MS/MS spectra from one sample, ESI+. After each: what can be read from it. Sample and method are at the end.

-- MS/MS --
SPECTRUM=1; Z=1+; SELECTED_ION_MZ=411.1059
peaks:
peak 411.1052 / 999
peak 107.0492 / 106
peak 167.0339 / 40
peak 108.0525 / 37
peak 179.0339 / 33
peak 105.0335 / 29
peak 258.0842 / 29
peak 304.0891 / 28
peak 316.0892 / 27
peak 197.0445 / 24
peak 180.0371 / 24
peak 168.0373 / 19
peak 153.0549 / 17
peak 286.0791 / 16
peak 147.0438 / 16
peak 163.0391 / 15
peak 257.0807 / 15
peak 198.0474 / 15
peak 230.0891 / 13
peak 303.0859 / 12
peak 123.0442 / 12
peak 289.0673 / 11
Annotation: Tentative composition C20H20NaO8+. This ion alone may not settle the call. Retention 3.5 min.
Fragment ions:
  m/z 105.0335 C7H5O+
  m/z 107.0492 C7H7O+
  m/z 123.0442 C7H7O2+
  m/z 153.0549 C8H9O3+
  m/z 163.0391 C9H7O3+
  m/z 167.0339 C8H7O4+
  m/z 179.0339 C9H7O4+
  m/z 197.0445 C9H9O5+
  m/z 257.0807 C15H13O4+
  m/z 289.0673 C13H14NaO6+
  m/z 411.1052 C20H20NaO8+ (precursor)

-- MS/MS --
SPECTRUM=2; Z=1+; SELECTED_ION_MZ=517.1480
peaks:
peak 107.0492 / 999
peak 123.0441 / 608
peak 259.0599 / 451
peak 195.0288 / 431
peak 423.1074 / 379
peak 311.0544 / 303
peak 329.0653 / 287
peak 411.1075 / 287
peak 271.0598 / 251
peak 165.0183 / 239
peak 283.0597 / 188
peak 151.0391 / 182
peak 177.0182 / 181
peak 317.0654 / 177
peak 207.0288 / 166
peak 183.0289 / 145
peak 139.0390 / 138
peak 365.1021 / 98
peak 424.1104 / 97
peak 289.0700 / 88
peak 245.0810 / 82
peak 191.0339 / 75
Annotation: [M+H]+ of C29H24O9; best candidate, uncertain: O=C1c2c(O)c(Cc3ccc(O)cc3)c(O)c(Cc3ccc(O)cc3)c2OC(c2ccc(O)c(O)c2)C1O. Retention 4.3 min.
Structure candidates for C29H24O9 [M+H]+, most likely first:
  O=C1c2c(O)c(Cc3ccc(O)cc3)c(O)c(Cc3ccc(O)cc3)c2OC(c2ccc(O)c(O)c2)C1O (0.66)
  not listed (0.34)
Fragment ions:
  m/z 107.0492 C7H7O+
  m/z 123.0441 C7H7O2+
  m/z 139.0390 C7H7O3+
  m/z 151.0391 C8H7O3+
  m/z 165.0183 C8H5O4+
  m/z 177.0182 C9H5O4+
  m/z 183.0289 C8H7O5+
  m/z 191.0339 C10H7O4+
  m/z 195.0288 C9H7O5+
  m/z 207.0288 C10H7O5+
  m/z 245.0810 C14H13O4+
  m/z 259.0599 C14H11O5+
  m/z 271.0598 C15H11O5+
  m/z 283.0597 C16H11O5+
  m/z 289.0700 C15H13O6+
  m/z 311.0544 C17H11O6+
  m/z 317.0654 C16H13O7+
  m/z 329.0653 C17H13O7+
  m/z 365.1021 C21H17O6+
  m/z 411.1075 C22H19O8+
  m/z 423.1074 C23H19O8+ loss of C6H6O

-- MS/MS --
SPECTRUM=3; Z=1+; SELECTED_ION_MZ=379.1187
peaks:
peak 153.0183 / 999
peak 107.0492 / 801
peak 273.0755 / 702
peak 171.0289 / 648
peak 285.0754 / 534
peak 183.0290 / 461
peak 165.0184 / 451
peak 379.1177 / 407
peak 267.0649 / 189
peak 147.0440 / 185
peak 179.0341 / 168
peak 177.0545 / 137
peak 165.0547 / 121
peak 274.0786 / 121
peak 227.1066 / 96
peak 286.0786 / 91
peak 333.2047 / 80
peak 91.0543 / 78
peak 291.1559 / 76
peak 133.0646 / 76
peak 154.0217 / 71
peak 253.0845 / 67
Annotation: Tentative composition C22H19O6+. A better scan would help confirm this. Retention 4.3 min.
Fragment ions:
  m/z 91.0543 C7H7+
  m/z 107.0492 C7H7O+
  m/z 133.0646 C9H9O+
  m/z 153.0183 C7H5O4+
  m/z 165.0184 C8H5O4+
  m/z 165.0547 C9H9O3+
  m/z 171.0289 C7H7O5+
  m/z 177.0545 C10H9O3+
  m/z 179.0341 C9H7O4+
  m/z 183.0290 C8H7O5+
  m/z 227.1066 C15H15O2+
  m/z 253.0845 C16H13O3+
  m/z 267.0649 C16H11O4+
  m/z 273.0755 C15H13O5+
  m/z 285.0754 C16H13O5+ loss of C6H6O
  m/z 379.1177 C22H19O6+ (precursor)

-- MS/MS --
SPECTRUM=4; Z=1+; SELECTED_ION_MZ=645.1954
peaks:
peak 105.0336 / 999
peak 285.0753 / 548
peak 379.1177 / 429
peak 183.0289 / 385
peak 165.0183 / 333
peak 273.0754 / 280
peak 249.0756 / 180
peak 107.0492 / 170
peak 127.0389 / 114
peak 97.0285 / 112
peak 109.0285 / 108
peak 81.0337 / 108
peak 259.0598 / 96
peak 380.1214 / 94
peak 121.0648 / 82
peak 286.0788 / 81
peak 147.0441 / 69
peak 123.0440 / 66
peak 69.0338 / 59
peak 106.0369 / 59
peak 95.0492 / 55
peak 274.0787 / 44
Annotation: Formula candidates: C35H33O12+ (94% of fragment height). Fragments with one fitting formula: 69.0338 C4H5O+. Retention 4.3 min.

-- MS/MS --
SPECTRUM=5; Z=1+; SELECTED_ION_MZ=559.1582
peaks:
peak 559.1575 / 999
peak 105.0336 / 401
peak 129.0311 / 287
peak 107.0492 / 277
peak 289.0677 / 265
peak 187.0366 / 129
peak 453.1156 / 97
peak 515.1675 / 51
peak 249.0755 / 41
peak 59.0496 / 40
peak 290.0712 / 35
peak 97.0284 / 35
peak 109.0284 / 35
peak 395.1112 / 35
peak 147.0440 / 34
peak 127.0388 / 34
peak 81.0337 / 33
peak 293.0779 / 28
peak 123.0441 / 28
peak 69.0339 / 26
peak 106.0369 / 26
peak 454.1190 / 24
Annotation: Tentative composition C29H28NaO10+. Retention 4.3 min.
Fragment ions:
  m/z 59.0496 C3H7O+
  m/z 69.0339 C4H5O+
  m/z 81.0337 C5H5O+
  m/z 97.0284 C5H5O2+
  m/z 105.0336 C7H5O+
  m/z 107.0492 C7H7O+
  m/z 109.0284 C6H5O2+
  m/z 123.0441 C7H7O2+
  m/z 127.0388 C6H7O3+
  m/z 129.0311 C7H6NaO+
  m/z 187.0366 C9H8NaO3+
  m/z 249.0755 C13H13O5+
  m/z 289.0677 C13H14NaO6+
  m/z 293.0779 C16H14NaO4+
  m/z 515.1675 C28H28NaO8+ loss of CO2
  m/z 559.1575 C29H28NaO10+ (precursor)

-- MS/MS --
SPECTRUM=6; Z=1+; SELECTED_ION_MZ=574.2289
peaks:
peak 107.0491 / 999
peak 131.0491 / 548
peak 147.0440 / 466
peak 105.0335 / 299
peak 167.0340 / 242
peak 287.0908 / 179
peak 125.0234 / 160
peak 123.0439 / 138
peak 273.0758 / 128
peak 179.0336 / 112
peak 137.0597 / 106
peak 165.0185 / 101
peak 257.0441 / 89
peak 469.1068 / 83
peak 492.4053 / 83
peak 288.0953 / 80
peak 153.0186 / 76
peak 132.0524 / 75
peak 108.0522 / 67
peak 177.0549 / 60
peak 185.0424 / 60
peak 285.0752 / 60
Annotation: Tentative composition C30H32N5O7+. Retention 3.9 min.
Fragment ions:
  m/z 105.0335 C7H5O+
  m/z 107.0491 C7H7O+
  m/z 123.0439 C7H7O2+
  m/z 125.0234 C6H5O3+
  m/z 131.0491 C9H7O+
  m/z 137.0597 C8H9O2+
  m/z 153.0186 C7H5O4+
  m/z 165.0185 C8H5O4+
  m/z 167.0340 C8H7O4+
  m/z 177.0549 C10H9O3+
  m/z 179.0336 C9H7O4+
  m/z 287.0908 C16H15O5+

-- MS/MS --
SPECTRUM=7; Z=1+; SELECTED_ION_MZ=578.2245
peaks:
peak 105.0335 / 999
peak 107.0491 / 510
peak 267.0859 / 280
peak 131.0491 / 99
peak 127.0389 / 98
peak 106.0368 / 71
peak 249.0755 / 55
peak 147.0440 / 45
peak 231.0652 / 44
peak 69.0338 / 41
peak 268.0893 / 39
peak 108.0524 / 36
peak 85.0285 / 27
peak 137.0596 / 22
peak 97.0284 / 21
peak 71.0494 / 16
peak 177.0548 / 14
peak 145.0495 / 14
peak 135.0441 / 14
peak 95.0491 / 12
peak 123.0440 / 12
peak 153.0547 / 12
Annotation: Tentative composition C28H36NO12+. Retention 3.6 min.
Fragment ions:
  m/z 69.0338 C4H5O+
  m/z 105.0335 C7H5O+
  m/z 107.0491 C7H7O+
  m/z 127.0389 C6H7O3+
  m/z 131.0491 C9H7O+
  m/z 231.0652 C13H11O4+
  m/z 249.0755 C13H13O5+
  m/z 267.0859 C13H15O6+

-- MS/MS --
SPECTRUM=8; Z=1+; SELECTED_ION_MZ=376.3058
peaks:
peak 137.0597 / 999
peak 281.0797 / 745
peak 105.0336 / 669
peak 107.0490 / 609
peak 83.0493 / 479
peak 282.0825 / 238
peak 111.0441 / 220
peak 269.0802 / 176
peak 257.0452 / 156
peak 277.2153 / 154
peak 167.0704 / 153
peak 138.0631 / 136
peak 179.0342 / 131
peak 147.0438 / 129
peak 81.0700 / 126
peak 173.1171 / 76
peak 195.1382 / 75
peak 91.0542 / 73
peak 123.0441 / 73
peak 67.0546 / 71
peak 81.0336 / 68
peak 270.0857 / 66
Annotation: Tentative composition C20H42NO5+. A better scan would help confirm this. Retention 3.8 min.
Fragment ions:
  m/z 67.0546 C5H7+
  m/z 81.0336 C5H5O+
  m/z 81.0700 C6H9+
  m/z 83.0493 C5H7O+
  m/z 91.0542 C7H7+
  m/z 105.0336 C7H5O+
  m/z 107.0490 C7H7O+
  m/z 111.0441 C6H7O2+
  m/z 123.0441 C7H7O2+
  m/z 137.0597 C8H9O2+
  m/z 167.0704 C9H11O3+
  m/z 173.1171 C9H17O3+
  m/z 195.1382 C12H19O2+
  m/z 277.2153 C18H29O2+ loss of C2H13NO3

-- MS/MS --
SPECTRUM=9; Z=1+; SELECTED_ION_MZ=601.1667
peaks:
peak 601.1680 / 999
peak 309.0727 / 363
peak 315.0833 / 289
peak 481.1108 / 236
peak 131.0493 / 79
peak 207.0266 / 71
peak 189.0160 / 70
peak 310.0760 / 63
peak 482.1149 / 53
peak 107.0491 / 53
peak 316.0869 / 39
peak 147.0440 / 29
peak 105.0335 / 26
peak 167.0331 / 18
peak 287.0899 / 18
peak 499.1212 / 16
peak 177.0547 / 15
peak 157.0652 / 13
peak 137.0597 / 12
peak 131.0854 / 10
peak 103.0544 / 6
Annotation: Tentative composition C31H30NaO11+. Retention 4.3 min.
Fragment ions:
  m/z 105.0335 C7H5O+
  m/z 107.0491 C7H7O+
  m/z 131.0493 C9H7O+
  m/z 167.0331 C8H7O4+
  m/z 177.0547 C10H9O3+
  m/z 189.0160 C8H6NaO4+
  m/z 207.0266 C8H8NaO5+
  m/z 309.0727 C16H14NaO5+
  m/z 315.0833 C15H16NaO6+
  m/z 601.1680 C31H30NaO11+ (precursor)

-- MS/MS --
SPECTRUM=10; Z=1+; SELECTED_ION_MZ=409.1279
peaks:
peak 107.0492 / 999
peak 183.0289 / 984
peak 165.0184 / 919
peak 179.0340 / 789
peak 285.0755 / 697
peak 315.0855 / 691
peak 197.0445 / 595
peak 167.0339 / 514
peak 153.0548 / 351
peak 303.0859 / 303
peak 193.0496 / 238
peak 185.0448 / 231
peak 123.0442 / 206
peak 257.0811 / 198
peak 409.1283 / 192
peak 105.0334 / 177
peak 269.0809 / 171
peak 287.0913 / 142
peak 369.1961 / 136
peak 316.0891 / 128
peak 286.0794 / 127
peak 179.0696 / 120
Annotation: Likely formula C23H20O7 ([M+H]+, ion C23H21O7+). Class: Diarylheptanoids. Retention 4.3 min.
Fragment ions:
  m/z 105.0334 C7H5O+
  m/z 107.0492 C7H7O+
  m/z 123.0442 C7H7O2+
  m/z 153.0548 C8H9O3+
  m/z 165.0184 C8H5O4+
  m/z 167.0339 C8H7O4+
  m/z 179.0340 C9H7O4+
  m/z 179.0696 C10H11O3+
  m/z 183.0289 C8H7O5+
  m/z 185.0448 C8H9O5+
  m/z 193.0496 C10H9O4+
  m/z 197.0445 C9H9O5+
  m/z 257.0811 C15H13O4+
  m/z 269.0809 C16H13O4+
  m/z 285.0755 C16H13O5+
  m/z 287.0913 C16H15O5+
  m/z 303.0859 C16H15O6+
  m/z 315.0855 C17H15O6+ loss of C6H6O
  m/z 409.1283 C23H21O7+ (precursor)

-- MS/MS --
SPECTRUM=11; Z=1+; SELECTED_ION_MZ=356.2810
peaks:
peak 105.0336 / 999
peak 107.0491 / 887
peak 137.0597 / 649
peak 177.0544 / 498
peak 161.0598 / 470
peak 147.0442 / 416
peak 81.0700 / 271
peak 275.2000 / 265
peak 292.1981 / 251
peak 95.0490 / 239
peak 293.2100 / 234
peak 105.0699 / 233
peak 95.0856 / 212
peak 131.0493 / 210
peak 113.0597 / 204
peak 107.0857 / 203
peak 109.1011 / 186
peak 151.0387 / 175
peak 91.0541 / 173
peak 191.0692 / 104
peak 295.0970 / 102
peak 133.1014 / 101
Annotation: Tentative composition C20H38NO4+. A better scan would help confirm this. Retention 4.4 min.
Fragment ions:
  m/z 81.0700 C6H9+
  m/z 91.0541 C7H7+
  m/z 95.0490 C6H7O+
  m/z 95.0856 C7H11+
  m/z 105.0336 C7H5O+
  m/z 105.0699 C8H9+
  m/z 107.0491 C7H7O+
  m/z 107.0857 C8H11+
  m/z 109.1011 C8H13+
  m/z 113.0597 C6H9O2+
  m/z 131.0493 C9H7O+
  m/z 133.1014 C10H13+
  m/z 137.0597 C8H9O2+
  m/z 151.0387 C8H7O3+
  m/z 161.0598 C10H9O2+
  m/z 275.2000 C18H27O2+ loss of C2H11NO2
  m/z 293.2100 C18H29O3+ loss of C2H9NO

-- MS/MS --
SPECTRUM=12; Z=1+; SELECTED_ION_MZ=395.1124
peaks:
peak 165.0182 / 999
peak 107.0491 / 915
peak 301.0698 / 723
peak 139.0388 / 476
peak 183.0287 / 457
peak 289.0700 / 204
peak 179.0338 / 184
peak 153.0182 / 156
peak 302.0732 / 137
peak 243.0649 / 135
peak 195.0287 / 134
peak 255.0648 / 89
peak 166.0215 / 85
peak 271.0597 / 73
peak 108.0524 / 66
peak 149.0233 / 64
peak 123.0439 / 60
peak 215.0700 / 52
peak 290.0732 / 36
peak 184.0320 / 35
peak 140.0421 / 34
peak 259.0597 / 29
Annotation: Likely formula C22H18O7 ([M+H]+, ion C22H19O7+). Class: Diarylheptanoids. Retention 3.9 min.
Structure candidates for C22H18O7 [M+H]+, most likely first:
  O=C1c2c(O)cc(O)c(Cc3ccccc3O)c2OC(c2ccc(O)cc2)C1O (in silico) (0.11)
  Gericudranin E, O=C1c2c(cc(O)c(Cc3ccc(O)cc3)c2O)OC(c2ccc(O)cc2)C1O (0.04)
  O=C1c2c(cc(O)c(Cc3ccccc3O)c2O)OC(c2ccc(O)cc2)C1O (in silico) (0.03)
  not listed (0.82)
Fragment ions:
  m/z 107.0491 C7H7O+
  m/z 123.0439 C7H7O2+
  m/z 139.0388 C7H7O3+
  m/z 149.0233 C8H5O3+
  m/z 153.0182 C7H5O4+
  m/z 165.0182 C8H5O4+
  m/z 179.0338 C9H7O4+
  m/z 183.0287 C8H7O5+
  m/z 195.0287 C9H7O5+
  m/z 215.0700 C13H11O3+
  m/z 243.0649 C14H11O4+
  m/z 255.0648 C15H11O4+
  m/z 271.0597 C15H11O5+
  m/z 289.0700 C15H13O6+
  m/z 301.0698 C16H13O6+ loss of C6H6O

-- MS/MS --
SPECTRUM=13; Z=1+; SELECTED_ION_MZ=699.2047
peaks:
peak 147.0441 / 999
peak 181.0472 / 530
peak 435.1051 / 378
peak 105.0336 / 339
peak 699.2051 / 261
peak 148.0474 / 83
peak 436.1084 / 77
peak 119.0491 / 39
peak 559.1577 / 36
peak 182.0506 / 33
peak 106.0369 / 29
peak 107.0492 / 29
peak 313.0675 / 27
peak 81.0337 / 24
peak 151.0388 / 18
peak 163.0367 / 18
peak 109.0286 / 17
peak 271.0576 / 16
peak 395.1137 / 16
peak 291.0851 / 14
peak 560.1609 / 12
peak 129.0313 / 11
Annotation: Likely formula C36H36O13 ([M+Na]+, ion C36H36NaO13+). This ion alone may not settle the call. Retention 4.1 min.
Fragment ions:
  m/z 105.0336 C7H5O+
  m/z 181.0472 C7H10NaO4+
  m/z 699.2051 C36H36NaO13+ (precursor)

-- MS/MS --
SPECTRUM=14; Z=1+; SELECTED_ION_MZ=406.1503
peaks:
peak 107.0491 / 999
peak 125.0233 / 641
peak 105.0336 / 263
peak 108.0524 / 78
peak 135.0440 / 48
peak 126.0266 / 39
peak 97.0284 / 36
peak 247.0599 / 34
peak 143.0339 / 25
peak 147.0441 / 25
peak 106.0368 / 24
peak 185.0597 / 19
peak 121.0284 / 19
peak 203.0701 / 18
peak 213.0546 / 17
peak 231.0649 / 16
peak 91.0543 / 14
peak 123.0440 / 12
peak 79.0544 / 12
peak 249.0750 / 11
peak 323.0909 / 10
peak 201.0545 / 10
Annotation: Likely formula C20H20O8 ([M+NH4]+, ion C20H24NO8+). Retention 3.6 min.
Fragment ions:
  m/z 105.0336 C7H5O+
  m/z 107.0491 C7H7O+
  m/z 125.0233 C6H5O3+
  m/z 135.0440 C8H7O2+

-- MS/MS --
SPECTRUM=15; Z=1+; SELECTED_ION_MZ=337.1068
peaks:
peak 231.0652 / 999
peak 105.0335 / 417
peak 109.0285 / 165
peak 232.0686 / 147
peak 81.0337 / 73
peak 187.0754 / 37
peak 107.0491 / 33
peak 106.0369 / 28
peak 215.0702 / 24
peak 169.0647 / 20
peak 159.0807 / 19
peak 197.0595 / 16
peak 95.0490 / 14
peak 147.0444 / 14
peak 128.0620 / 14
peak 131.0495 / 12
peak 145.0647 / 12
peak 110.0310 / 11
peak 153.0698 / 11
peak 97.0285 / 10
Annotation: Tentative composition C20H17O5+. Retention 3.9 min.
Structure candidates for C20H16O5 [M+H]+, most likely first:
  O=C1C=CC2OC(c3ccccc3)C(OC(=O)c3ccccc3)C2O1 (0.12)
  O=C(OC1C=CC(=O)C2OC(c3ccccc3)OC12)c1ccccc1 (in silico) (0.04)
  not listed (0.84)
Fragment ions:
  m/z 81.0337 C5H5O+
  m/z 105.0335 C7H5O+
  m/z 109.0285 C6H5O2+
  m/z 231.0652 C13H11O4+

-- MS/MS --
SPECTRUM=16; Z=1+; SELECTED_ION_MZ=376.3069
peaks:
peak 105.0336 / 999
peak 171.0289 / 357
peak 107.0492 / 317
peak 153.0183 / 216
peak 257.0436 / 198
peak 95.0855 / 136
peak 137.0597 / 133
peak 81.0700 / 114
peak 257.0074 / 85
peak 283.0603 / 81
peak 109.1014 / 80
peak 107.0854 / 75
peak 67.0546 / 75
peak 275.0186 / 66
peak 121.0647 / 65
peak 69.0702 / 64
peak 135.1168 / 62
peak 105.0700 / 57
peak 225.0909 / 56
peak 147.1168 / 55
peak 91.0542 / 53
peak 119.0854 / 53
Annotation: Fragments with one fitting formula: 147.1168 C11H15+, 135.1168 C10H15+, 119.0854 C9H11+, 109.1014 C8H13+, 107.0854 C8H11+, 105.0700 C8H9+, 95.0855 C7H11+, 91.0542 C7H7+, 81.0700 C6H9+, 69.0702 C5H9+, 67.0546 C5H7+. Retention 4.3 min.

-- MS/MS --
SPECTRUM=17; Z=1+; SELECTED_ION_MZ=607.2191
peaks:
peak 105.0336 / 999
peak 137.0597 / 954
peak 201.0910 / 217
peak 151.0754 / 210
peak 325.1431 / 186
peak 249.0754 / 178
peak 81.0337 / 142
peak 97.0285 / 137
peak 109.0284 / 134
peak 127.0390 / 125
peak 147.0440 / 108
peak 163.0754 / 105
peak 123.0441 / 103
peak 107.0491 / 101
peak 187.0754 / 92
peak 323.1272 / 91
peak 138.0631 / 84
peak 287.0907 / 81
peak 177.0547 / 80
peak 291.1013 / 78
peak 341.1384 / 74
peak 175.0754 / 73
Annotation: Formula candidates: C26H39O16+ (96% of fragment height). Retention 3.7 min.

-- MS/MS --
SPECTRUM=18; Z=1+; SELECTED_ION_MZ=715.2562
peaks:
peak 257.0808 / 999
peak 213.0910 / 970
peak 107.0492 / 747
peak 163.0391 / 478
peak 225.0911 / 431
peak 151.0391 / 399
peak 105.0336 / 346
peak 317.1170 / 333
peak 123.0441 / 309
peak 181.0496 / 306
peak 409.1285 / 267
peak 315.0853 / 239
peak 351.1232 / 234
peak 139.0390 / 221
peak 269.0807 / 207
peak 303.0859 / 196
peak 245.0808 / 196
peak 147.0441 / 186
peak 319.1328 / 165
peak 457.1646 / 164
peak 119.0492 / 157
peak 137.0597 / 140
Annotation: Tentative composition C43H39O10+. Retention 4.2 min.
Fragment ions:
  m/z 105.0336 C7H5O+
  m/z 107.0492 C7H7O+
  m/z 119.0492 C8H7O+
  m/z 123.0441 C7H7O2+
  m/z 137.0597 C8H9O2+
  m/z 139.0390 C7H7O3+
  m/z 151.0391 C8H7O3+
  m/z 163.0391 C9H7O3+
  m/z 181.0496 C9H9O4+
  m/z 213.0910 C14H13O2+
  m/z 225.0911 C15H13O2+
  m/z 245.0808 C14H13O4+
  m/z 257.0808 C15H13O4+
  m/z 269.0807 C16H13O4+
  m/z 303.0859 C16H15O6+
  m/z 315.0853 C17H15O6+
  m/z 317.1170 C21H17O3+
  m/z 319.1328 C21H19O3+
  m/z 351.1232 C21H19O5+
  m/z 409.1285 C23H21O7+
  m/z 457.1646 C28H25O6+

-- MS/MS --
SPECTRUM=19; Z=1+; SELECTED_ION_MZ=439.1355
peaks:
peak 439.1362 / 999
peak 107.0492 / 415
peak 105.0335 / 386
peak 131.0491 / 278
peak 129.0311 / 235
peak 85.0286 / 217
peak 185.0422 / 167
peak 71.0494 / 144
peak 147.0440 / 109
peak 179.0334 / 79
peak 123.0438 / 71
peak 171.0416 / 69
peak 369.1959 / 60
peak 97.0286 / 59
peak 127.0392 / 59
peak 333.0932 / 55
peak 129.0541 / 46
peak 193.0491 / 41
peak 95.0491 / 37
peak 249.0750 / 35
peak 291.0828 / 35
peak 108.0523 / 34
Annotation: Likely formula C22H24O8 ([M+Na]+, ion C22H24NaO8+). Retention 3.8 min.
Structure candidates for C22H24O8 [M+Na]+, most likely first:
  O=C(C=Cc1ccccc1)OCC1OC(Oc2ccccc2CO)C(O)C(O)C1O (0.31)
  not listed (0.69)
Fragment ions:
  m/z 71.0494 C4H7O+
  m/z 85.0286 C4H5O2+
  m/z 95.0491 C6H7O+
  m/z 97.0286 C5H5O2+
  m/z 105.0335 C7H5O+
  m/z 107.0492 C7H7O+
  m/z 123.0438 C7H7O2+
  m/z 127.0392 C6H7O3+
  m/z 129.0311 C7H6NaO+
  m/z 129.0541 C6H9O3+
  m/z 131.0491 C9H7O+
  m/z 171.0416 C9H8NaO2+
  m/z 179.0334 C9H7O4+
  m/z 185.0422 C6H10NaO5+
  m/z 193.0491 C10H9O4+
  m/z 291.0828 C13H16NaO6+
  m/z 333.0932 C15H18NaO7+
  m/z 439.1362 C22H24NaO8+ (precursor)

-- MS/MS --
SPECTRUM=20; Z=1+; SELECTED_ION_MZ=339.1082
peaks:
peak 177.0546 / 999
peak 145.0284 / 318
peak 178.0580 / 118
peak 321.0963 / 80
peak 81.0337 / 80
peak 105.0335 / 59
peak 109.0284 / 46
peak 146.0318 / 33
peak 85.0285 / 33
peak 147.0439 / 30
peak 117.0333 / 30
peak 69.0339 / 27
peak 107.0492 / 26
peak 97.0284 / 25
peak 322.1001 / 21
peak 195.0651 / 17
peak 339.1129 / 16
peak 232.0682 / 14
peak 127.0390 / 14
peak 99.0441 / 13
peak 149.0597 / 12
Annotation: Tentatively HY-N2723, COc1cc(C=CC(=O)OCC2OC(O)C(O)C(O)C2O)ccc1O or a related isomer (C16H20O9, [M+H-H2O]+). Class: Cinnamic acids and derivatives. Retention 3.6 min.
Structure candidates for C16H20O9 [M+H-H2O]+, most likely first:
  HY-N2723, COc1cc(C=CC(=O)OCC2OC(O)C(O)C(O)C2O)ccc1O (0.19)
  Feruloyl Hexoside, COc1cc(C=CC(=O)OC2OC(CO)C(O)C(O)C2O)ccc1O (0.14)
  not listed (0.67)
Fragment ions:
  m/z 81.0337 C5H5O+
  m/z 105.0335 C7H5O+
  m/z 109.0284 C6H5O2+
  m/z 145.0284 C9H5O2+
  m/z 177.0546 C10H9O3+
  m/z 321.0963 C16H17O7+ loss of H2O

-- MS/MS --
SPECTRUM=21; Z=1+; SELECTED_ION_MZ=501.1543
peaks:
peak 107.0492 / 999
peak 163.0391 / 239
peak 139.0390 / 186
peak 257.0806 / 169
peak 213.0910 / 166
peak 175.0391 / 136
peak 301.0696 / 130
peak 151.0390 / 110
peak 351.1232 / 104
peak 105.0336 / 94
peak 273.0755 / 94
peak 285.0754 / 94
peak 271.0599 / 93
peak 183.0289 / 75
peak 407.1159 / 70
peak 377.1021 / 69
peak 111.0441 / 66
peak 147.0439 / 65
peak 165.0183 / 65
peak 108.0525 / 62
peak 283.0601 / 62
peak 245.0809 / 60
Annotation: Tentative composition C29H25O8+. Retention 4.1 min.
Structure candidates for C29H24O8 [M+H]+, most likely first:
  gericudranin D, O=C1c2c(O)c(Cc3ccc(O)cc3)c(O)c(Cc3ccc(O)cc3)c2OC(c2ccc(O)cc2)C1O (0.19)
  Oc1ccc(C2Oc3cc(O)c4c(c3CC2O)OC(c2ccc(O)cc2)C4c2cc(O)cc(O)c2)cc1 (0.04)
  not listed (0.77)
Fragment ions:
  m/z 105.0336 C7H5O+
  m/z 107.0492 C7H7O+
  m/z 111.0441 C6H7O2+
  m/z 139.0390 C7H7O3+
  m/z 151.0390 C8H7O3+
  m/z 163.0391 C9H7O3+
  m/z 165.0183 C8H5O4+
  m/z 175.0391 C10H7O3+
  m/z 183.0289 C8H7O5+
  m/z 213.0910 C14H13O2+
  m/z 245.0809 C14H13O4+
  m/z 257.0806 C15H13O4+
  m/z 271.0599 C15H11O5+
  m/z 273.0755 C15H13O5+
  m/z 283.0601 C16H11O5+
  m/z 285.0754 C16H13O5+
  m/z 301.0696 C16H13O6+
  m/z 351.1232 C21H19O5+
  m/z 377.1021 C22H17O6+

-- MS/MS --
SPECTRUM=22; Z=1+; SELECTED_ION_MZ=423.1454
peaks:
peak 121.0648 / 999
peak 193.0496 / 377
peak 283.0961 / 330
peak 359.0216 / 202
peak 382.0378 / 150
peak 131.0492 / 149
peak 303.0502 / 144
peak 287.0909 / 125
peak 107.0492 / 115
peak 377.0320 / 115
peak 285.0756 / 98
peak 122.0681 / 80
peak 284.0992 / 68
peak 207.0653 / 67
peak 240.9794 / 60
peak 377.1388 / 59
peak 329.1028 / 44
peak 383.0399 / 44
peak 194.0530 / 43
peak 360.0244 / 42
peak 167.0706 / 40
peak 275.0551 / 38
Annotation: Likely formula C24H22O7 ([M+H]+, ion C24H23O7+). A better scan would help confirm this. Retention 4.3 min.
Fragment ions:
  m/z 107.0492 C7H7O+
  m/z 121.0648 C8H9O+
  m/z 131.0492 C9H7O+
  m/z 167.0706 C9H11O3+
  m/z 193.0496 C10H9O4+
  m/z 207.0653 C11H11O4+
  m/z 283.0961 C17H15O4+
  m/z 285.0756 C16H13O5+
  m/z 287.0909 C16H15O5+
  m/z 303.0502 C15H11O7+
  m/z 329.1028 C18H17O6+ loss of C6H6O
  m/z 377.1388 C23H21O5+ loss of CH2O2

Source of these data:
Organism: Mus musculus
Acquired on: Q Exactive
Preparation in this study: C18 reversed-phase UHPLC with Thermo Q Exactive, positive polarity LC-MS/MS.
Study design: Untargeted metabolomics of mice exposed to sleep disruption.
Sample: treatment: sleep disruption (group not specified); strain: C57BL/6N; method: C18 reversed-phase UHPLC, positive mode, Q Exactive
Data set: ONR MouseStudy
Keywords: Sleep disruption
